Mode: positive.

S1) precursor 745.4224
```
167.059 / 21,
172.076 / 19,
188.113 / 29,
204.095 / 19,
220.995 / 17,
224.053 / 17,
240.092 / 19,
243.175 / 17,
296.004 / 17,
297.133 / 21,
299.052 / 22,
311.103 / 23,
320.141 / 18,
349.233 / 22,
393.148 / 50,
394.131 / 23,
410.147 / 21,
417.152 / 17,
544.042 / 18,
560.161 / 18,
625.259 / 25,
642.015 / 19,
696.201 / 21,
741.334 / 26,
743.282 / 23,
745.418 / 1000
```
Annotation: Ion formula probably C32H66NaO17+. This ion alone may not settle the call. Retention 210 s.

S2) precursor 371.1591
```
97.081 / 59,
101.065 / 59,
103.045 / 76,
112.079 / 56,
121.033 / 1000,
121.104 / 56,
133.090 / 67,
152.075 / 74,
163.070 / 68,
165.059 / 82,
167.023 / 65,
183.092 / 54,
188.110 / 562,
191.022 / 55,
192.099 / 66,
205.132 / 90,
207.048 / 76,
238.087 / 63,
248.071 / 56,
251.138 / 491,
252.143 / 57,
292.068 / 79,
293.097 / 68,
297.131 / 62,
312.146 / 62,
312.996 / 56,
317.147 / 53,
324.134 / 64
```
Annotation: Ion formula probably C20H23N2O5+. Much of the strong signal is not assigned to this ion. Retention 211 s.

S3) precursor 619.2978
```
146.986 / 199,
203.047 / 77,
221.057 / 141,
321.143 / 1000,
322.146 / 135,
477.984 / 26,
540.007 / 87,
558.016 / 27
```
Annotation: Ion formula probably C24H54NaO12P2+. Estimated probability 0.86. Retention 237 s.

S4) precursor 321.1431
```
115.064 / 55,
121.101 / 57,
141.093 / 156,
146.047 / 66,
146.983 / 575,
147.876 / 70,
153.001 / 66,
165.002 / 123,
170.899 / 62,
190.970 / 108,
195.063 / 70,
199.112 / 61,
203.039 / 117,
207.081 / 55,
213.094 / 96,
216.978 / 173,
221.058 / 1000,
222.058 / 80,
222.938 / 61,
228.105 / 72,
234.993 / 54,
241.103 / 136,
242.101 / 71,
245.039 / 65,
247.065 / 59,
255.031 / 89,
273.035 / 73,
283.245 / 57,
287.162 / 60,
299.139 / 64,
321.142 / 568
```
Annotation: Ion formula probably C12H27NaO6P+. Much of the strong signal is not assigned to this ion. Retention 238 s.

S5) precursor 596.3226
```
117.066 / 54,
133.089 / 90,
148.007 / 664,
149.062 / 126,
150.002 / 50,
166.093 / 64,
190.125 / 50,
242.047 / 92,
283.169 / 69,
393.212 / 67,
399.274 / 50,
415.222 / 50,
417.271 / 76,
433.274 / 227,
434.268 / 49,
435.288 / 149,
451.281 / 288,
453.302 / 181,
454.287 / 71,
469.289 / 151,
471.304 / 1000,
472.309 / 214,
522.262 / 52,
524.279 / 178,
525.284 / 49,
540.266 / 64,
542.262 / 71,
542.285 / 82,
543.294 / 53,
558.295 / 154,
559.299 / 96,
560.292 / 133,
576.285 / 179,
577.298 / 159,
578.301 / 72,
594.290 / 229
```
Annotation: Ion formula probably C29H51NNaO8S+. Class: Steroids and steroid derivatives. Estimated probability 0.57. Retention 263 s.
Peak formulas, by exact mass: 148.007 C4H6NO3S+; 149.062 C6H13O2S+; 150.002 C3H4NO6+; 190.125 C9H20NOS+; 434.268 C23H41NNaO3S+; 471.304 C27H44NaO5+

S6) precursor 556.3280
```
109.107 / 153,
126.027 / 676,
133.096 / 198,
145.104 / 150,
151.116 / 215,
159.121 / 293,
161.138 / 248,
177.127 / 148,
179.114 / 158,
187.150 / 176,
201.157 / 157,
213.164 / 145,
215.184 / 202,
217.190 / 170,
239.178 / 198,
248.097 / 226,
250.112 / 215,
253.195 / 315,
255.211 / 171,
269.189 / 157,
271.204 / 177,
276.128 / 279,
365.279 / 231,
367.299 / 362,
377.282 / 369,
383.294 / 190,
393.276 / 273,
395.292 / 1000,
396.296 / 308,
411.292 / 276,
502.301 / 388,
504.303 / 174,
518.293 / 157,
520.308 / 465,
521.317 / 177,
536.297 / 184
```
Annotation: Ion formula probably C29H50NO7S+. Class: Steroids and steroid derivatives. Estimated probability 0.63. Retention 271 s.
Peak formulas, by exact mass: 145.104 C8H17S+; 159.121 C9H19S+; 177.127 C12H17O+; 187.150 C11H23S+; 213.164 C16H21+; 215.184 C13H27S+; 239.178 C18H23+; 250.112 C10H20NO4S+; 253.195 C19H25+; 269.189 C19H25O+; 271.204 C19H27O+; 276.128 C12H22NO4S+; 367.299 C26H39O+; 377.282 C27H37O+; 393.276 C27H37O2+; 395.292 C27H39O2+; 502.301 C29H44NO4S+ loss of 3 H2O; 504.303 C25H46NO7S+ loss of C4H4; 520.308 C29H46NO5S+ loss of 2 H2O

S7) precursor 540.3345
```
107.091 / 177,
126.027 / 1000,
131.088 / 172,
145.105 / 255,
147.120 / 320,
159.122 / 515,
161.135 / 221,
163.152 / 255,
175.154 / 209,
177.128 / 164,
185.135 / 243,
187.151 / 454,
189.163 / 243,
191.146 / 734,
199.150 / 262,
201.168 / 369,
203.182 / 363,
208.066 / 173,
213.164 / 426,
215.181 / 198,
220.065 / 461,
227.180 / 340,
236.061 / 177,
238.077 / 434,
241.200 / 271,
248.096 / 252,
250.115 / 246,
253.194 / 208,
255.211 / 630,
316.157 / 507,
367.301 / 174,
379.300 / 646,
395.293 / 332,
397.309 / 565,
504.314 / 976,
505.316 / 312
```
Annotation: Ion C29H50NO6S+, likely [M+H-H2O]+ of C29H51NO7S; structure open. Class: Steroids and steroid derivatives. This scan alone may not settle the call. Estimated probability 0.75. Retention 278 s.
Peak formulas, by exact mass: 131.088 C7H15S+; 145.105 C8H17S+; 147.120 C8H19S+; 161.135 C9H21S+; 177.128 C12H17O+; 185.135 C11H21S+; 187.151 C11H23S+; 189.163 C14H21+; 191.146 C10H23OS+; 201.168 C12H25S+; 203.182 C12H27S+; 213.164 C16H21+; 215.181 C13H27S+; 220.065 C8H14NO4S+; 227.180 C17H23+; 241.200 C15H29S+; 248.096 C10H18NO4S+; 253.194 C19H25+; 316.157 C15H26NO4S+; 395.293 C27H39O2+; 504.314 C29H46NO4S+ loss of 2 H2O
Possible structures for C29H51NO7S [M+H-H2O]+ (probability): CC(CCCC(C)C1C(O)CC2C3C(O)CC4CC(O)CCC4(C)C3CCC21C)C(=O)NCCS(=O)(=O)O (in silico): 0.12; CC(CCCC(C)C1CCC2C3C(O)CC4CC(O)CCC4(C)C3CC(O)C12C)C(=O)NCCS(=O)(=O)O: 0.04; none of these: 0.84

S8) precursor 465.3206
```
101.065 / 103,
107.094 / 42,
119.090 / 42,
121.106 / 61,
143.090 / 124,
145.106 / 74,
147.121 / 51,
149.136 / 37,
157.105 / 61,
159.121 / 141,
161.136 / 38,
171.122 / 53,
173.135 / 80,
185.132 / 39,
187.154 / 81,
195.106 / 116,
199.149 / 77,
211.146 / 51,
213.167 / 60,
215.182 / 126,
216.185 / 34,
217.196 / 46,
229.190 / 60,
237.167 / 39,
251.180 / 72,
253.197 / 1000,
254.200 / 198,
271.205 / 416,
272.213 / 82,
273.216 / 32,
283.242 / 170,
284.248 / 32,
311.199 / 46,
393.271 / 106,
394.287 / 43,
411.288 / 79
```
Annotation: Ion formula probably C27H45O6+. This scan alone may not settle the call. Estimated probability 0.78. Retention 284 s.
Peak formulas, by exact mass: 199.149 C15H19+; 211.146 C16H19+; 217.196 C16H25+; 251.180 C19H23+; 253.197 C19H25+; 271.205 C19H27O+; 283.242 C21H31+; 411.288 C27H39O3+ loss of 3 H2O

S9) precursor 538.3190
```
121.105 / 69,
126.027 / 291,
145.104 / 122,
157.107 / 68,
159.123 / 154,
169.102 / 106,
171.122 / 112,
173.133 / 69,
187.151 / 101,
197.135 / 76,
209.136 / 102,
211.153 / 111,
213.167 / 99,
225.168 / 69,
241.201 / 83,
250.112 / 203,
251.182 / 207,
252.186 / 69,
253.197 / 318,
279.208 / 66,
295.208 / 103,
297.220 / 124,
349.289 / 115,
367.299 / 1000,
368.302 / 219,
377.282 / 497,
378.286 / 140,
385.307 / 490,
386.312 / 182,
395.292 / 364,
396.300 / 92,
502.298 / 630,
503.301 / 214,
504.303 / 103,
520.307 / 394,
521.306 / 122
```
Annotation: Ion C29H48NO6S+, likely [M+H]+ of C29H47NO6S; structure open. Class: Steroids and steroid derivatives. Estimated probability 0.80. Retention 285 s.
Peak formulas, by exact mass: 145.104 C8H17S+; 169.102 C13H13+; 173.133 C13H17+; 187.151 C11H23S+; 197.135 C12H21S+; 209.136 C13H21S+; 211.153 C13H23S+; 213.167 C13H25S+; 225.168 C14H25S+; 250.112 C10H20NO4S+; 251.182 C16H27S+; 253.197 C16H29S+; 279.208 C21H27+; 297.220 C21H29O+; 367.299 C26H39O+; 377.282 C27H37O+; 385.307 C26H41O2+; 395.292 C27H39O2+; 502.298 C29H44NO4S+ loss of 2 H2O; 520.307 C29H46NO5S+ loss of H2O
Possible structures for C29H47NO6S [M+H]+ (probability): CC(CCCC(C)C1CCC2C3C(=O)CC4CC(=O)CCC4(C)C3CCC12C)C(=O)NCCS(=O)(=O)O (in silico): 0.11; none of these: 0.89

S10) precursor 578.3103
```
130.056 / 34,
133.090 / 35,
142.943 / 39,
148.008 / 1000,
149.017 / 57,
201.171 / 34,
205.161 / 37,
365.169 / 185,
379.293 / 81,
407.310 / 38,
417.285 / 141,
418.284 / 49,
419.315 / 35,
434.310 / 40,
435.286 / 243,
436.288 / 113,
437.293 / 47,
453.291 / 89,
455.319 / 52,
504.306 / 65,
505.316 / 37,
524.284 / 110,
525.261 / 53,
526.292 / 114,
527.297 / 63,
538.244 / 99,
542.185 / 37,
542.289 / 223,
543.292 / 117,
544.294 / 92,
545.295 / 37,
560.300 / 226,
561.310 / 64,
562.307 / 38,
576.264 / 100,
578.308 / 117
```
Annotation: The ion is C29H49NNaO7S+. This scan alone may not settle the call. Retention 286 s.

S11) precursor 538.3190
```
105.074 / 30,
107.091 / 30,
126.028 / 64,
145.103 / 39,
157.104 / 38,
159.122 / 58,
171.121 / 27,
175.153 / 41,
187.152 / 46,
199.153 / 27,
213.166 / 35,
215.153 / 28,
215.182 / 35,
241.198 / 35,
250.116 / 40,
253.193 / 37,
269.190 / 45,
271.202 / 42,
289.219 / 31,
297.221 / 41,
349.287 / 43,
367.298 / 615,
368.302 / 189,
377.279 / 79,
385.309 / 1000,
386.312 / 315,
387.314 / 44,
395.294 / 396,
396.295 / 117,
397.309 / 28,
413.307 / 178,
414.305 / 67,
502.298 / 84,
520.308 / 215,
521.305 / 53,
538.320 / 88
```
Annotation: Ion C29H48NO6S+, likely [M+H]+ of C29H47NO6S; structure open. Estimated probability 0.82. Retention 289 s.
Peak formulas, by exact mass: 187.152 C11H23S+; 269.190 C19H25O+; 297.221 C21H29O+; 349.287 C26H37+; 367.298 C26H39O+; 385.309 C26H41O2+; 414.305 C23H44NO3S+; 502.298 C29H44NO4S+ loss of 2 H2O; 520.308 C29H46NO5S+ loss of H2O; 538.320 C29H48NO6S+ precursor
Possible structures for C29H47NO6S [M+H]+ (probability): CC(CCCC(C)C1CCC2C3C(=O)CC4CC(=O)CCC4(C)C3CCC12C)C(=O)NCCS(=O)(=O)O (in silico): 0.11; none of these: 0.89

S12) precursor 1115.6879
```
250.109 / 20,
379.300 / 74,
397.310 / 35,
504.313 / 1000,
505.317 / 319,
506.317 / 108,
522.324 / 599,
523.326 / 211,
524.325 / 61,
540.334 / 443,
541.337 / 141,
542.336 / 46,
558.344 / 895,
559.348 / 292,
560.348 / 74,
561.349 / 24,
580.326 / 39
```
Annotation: The ion is C58H103N2O14S2+. Much of the strong signal is not assigned to this ion. Retention 292 s.

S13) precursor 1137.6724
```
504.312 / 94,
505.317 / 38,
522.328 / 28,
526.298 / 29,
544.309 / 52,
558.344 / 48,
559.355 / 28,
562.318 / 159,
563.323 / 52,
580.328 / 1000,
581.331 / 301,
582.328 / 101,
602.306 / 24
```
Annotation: Ion formula probably C58H102N2NaO14S2+. Much of the strong signal is not assigned to this ion. Retention 295 s.

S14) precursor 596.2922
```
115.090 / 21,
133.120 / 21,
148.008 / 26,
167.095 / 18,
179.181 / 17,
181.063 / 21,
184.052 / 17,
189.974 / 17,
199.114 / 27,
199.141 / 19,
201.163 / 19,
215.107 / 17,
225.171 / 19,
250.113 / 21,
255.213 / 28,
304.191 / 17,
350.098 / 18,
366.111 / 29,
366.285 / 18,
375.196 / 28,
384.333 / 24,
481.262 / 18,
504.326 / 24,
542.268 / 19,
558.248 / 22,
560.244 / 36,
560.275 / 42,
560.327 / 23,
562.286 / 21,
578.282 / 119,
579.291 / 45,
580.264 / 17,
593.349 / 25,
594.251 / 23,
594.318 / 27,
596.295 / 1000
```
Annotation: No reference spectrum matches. Formula: undetermined. Mass differences fit H2O to 578.282, 2 H2O to 560.275. Retention 296 s.

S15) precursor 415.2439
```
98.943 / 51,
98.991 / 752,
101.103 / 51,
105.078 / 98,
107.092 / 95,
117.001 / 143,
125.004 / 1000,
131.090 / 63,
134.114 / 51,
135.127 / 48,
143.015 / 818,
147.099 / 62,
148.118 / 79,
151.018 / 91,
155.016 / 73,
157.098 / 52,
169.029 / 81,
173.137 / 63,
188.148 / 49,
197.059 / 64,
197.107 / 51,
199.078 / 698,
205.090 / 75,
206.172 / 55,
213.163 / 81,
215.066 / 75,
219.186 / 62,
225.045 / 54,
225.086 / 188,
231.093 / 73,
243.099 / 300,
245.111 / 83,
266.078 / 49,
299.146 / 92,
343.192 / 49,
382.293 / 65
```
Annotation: Ion formula probably C18H40O8P+. This scan alone may not settle the call. Much of the strong signal is not assigned to this ion. Retention 299 s.

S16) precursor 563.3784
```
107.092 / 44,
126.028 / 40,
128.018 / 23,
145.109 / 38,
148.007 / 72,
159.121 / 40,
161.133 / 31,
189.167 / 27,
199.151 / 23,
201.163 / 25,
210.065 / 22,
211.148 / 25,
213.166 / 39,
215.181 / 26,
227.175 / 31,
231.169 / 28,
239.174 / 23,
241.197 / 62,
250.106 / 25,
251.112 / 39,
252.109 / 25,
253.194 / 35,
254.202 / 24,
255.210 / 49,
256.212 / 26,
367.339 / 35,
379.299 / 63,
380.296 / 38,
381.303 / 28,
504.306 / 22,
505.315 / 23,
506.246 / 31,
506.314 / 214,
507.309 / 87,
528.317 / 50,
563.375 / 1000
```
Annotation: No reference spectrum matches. Formula: undetermined. Mass differences fit C3H9N to 504.306. Small ions: 161.133 C12H17+. Retention 299 s.

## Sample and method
Source given for the study: animalia
MS platform: maXis
Preparation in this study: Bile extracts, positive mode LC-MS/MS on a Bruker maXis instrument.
Material: bile
Method: positive mode LC-MS/MS, maXis
Data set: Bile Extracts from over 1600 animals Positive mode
